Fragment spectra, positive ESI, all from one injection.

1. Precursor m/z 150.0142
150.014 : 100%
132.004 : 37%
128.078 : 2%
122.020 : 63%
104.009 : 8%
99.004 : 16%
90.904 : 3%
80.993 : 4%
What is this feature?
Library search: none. No formula scored well. Losses from the precursor: H2O to 132.004, CO to 122.020, CH2O2 to 104.009. Retention time: 2.9 min.

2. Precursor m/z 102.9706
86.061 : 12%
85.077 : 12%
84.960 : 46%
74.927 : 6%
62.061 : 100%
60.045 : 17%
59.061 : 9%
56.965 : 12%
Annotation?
Reads as inorganic or metal-containing ion. This scan alone may not settle the call. Retention time: 2.9 min.

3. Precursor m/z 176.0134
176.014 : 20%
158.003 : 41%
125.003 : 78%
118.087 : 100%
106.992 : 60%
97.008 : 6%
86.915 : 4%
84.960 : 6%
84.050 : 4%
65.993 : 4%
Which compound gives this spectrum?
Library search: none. No formula scored well. Losses from the precursor: H2O to 158.003. Retention time: 3.0 min.

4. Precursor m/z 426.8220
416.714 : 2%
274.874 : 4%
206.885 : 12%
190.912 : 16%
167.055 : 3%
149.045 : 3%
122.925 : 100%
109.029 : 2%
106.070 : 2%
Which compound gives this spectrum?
Reads as inorganic or metal-containing ion. Retention time: 3.0 min.

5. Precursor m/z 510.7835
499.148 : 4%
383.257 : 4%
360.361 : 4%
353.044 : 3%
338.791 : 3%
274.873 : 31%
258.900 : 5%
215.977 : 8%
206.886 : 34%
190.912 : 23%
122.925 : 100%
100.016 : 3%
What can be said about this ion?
Reads as inorganic or metal-containing ion. Retention time: 3.0 min.

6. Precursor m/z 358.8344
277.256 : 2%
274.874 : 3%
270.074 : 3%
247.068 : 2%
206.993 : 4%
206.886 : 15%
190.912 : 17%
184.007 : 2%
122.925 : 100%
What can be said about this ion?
Reads as inorganic or metal-containing ion. Retention time: 3.0 min.

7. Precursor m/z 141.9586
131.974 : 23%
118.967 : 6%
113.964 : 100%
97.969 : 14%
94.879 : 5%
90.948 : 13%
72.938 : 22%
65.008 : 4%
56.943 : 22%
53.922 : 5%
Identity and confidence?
Reads as inorganic or metal-containing ion. Retention time: 3.0 min.

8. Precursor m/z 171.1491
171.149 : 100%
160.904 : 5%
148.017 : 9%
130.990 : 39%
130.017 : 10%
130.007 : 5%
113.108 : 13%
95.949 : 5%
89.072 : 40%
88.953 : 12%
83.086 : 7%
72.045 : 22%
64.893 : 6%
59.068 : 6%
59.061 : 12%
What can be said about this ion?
C9H19N2O+; most likely C9H18N2O as [M+H]+. No structure assigned. Retention time: 3.0 min.

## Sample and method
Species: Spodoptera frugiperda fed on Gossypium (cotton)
Mass spectrometer: Q Exactive
Preparation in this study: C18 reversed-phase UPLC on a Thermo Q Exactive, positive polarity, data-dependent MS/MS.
Material: larval faeces
Method: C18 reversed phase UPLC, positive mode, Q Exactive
Title: Massive Cotton pos gutcontent faeces
MassIVE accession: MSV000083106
